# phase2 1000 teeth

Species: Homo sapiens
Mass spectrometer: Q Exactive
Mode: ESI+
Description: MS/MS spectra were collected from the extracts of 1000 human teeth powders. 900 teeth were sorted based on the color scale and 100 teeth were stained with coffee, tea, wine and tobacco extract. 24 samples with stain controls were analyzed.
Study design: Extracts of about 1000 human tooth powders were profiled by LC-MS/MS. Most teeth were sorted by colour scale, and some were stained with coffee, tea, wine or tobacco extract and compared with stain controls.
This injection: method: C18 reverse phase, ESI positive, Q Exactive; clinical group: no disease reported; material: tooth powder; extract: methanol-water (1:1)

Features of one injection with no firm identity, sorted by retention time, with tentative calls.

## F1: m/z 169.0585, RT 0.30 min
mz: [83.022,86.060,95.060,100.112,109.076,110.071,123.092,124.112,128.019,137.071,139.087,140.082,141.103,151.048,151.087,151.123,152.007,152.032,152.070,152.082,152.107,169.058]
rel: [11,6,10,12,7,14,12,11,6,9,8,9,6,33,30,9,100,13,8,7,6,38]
Ion formula C5H10N2NaO3+; adduct and structure open. This ion alone may not settle the call.

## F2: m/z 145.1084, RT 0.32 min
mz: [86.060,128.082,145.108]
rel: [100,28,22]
annotation: ["C4H8NO+","C5H10N3O+","C5H13N4O+ precursor"]
Likely 4-guanidinobutanamide, NC(=O)CCCN=C(N)N (C5H12N4O, [M+H]+). Likely class: Carboxylic acids and derivatives. (p = 0.86).
Candidates for C5H12N4O [M+H]+, with the chance of each: 4-guanidinobutanamide, NC(=O)CCCN=C(N)N, p=0.86 | 4-(hydrazinylmethylideneamino)butanamide, NN=CNCCCC(N)=O, p=0.04 | none of these, p=0.10

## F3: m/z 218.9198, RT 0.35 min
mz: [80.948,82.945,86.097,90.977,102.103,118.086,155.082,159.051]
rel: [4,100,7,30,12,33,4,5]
No confident match or formula.

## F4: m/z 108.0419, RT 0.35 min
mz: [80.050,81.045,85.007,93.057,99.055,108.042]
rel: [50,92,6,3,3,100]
Unassigned.

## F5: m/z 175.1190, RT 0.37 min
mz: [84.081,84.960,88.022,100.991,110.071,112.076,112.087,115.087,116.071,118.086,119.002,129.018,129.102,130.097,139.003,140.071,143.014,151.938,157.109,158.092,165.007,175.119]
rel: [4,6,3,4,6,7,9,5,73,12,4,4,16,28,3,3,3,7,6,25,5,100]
annotation: ["C5H10N+",null,null,null,"C5H8N3+",null,"C5H10N3+","C5H11N2O+","C5H10NO2+","C5H12NO2+",null,null,null,"C5H12N3O+",null,null,null,null,"C6H13N4O+","C6H12N3O2+",null,"C6H15N4O2+ precursor"]
[M+H]+ of C6H14N4O2; best candidate, uncertain: Arginine, NC(N)=NCCCC(N)C(=O)O. (p = 0.58).
Candidates for C6H14N4O2 [M+H]+, with the chance of each: Arginine, NC(N)=NCCCC(N)C(=O)O, p=0.58 | 2-amino-4-[carbamimidoyl(methyl)amino]butanoic acid, CN(CCC(N)C(=O)O)C(=N)N, p=0.04 | none of these, p=0.38

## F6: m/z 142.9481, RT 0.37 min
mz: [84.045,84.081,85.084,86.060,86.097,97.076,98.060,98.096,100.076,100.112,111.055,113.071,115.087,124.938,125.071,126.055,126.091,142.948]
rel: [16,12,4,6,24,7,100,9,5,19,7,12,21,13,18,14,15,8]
Losses from the precursor: H2O to 124.938.

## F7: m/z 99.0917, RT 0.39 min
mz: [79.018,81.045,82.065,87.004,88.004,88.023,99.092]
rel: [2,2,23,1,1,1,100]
annotation: [null,null,"C5H8N+",null,null,null,"C5H11N2+ precursor"]
C5H11N2+; most likely C5H10N2 as [M+H]+. No structure assigned. (p = 0.85)

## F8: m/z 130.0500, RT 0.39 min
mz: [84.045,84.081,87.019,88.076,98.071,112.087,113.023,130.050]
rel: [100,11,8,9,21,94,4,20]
Likely Pyroglutamic acid, O=C1CCC(C(=O)O)N1 (C5H7NO3, [M+H]+).

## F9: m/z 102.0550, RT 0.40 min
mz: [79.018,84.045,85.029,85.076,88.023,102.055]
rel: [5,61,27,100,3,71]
C4H8NO2+; most likely C4H7NO2 as [M+H]+. No structure assigned.

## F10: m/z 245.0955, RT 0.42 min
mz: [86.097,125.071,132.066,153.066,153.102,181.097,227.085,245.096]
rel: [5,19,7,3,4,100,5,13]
annotation: ["C5H12N+","C6H9N2O+","C5H10NO3+",null,"C8H13N2O+","C9H13N2O2+","C10H15N2O2S+","C10H17N2O3S+ precursor"]
Tentatively Cyclo(L-Pro-OMet), C[S+]([O-])CCC1NC(=O)C2CCCN2C1=O or a related isomer (C10H16N2O3S, [M+H]+). Likely class: Carboxylic acids and derivatives. (p = 0.61).
Candidates for C10H16N2O3S [M+H]+, with the chance of each: Cyclo(L-Pro-OMet), C[S+]([O-])CCC1NC(=O)C2CCCN2C1=O, p=0.61 | none of these, p=0.39

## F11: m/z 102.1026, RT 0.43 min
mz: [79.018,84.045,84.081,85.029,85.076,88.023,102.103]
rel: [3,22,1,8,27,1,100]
C4H12N3+; most likely C4H11N3 as [M+H]+. No structure assigned.

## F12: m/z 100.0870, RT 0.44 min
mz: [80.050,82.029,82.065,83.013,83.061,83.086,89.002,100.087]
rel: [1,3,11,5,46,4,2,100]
annotation: [null,null,null,null,"C4H7N2+",null,null,"C4H10N3+ precursor"]
C4H10N3+; most likely C4H9N3 as [M+H]+. No structure assigned. This scan alone may not settle the call. (p = 0.74)

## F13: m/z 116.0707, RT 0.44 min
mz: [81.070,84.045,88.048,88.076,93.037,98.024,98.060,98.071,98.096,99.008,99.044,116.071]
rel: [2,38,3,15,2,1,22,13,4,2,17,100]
annotation: [null,"C4H6NO+",null,"C4H10NO+",null,null,"C5H8NO+",null,null,null,"C5H7O2+","C5H10NO2+ precursor"]
C5H10NO2+; most likely C5H9NO2 as [M+H]+. No structure assigned. (p = 0.80)

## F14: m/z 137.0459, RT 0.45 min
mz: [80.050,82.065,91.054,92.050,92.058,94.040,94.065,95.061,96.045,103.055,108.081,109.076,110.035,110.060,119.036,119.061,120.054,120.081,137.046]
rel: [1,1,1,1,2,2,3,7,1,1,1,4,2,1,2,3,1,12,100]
Ion formula C5H5N4O+; adduct and structure open.

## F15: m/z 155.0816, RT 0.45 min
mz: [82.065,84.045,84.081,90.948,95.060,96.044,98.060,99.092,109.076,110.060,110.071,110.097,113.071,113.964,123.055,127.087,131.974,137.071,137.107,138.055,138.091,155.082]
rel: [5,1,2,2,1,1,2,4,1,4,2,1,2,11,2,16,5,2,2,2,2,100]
annotation: ["C5H8N+","C4H6NO+","C5H10N+",null,"C5H7N2+","C5H6NO+","C5H8NO+","C5H11N2+","C6H9N2+","C6H8NO+",null,null,"C5H9N2O+",null,"C6H7N2O+","C6H11N2O+",null,"C7H9N2O+",null,"C7H8NO2+",null,"C7H11N2O2+ precursor"]
C7H11N2O2+; most likely C7H10N2O2 as [M+H]+. No structure assigned. (p = 0.75).
Candidates for C7H10N2O2 [M+H]+, with the chance of each: Cyclo-prolylglycine, O=C1NCC(=O)N2CCCC12, p=0.49 | none of these, p=0.51
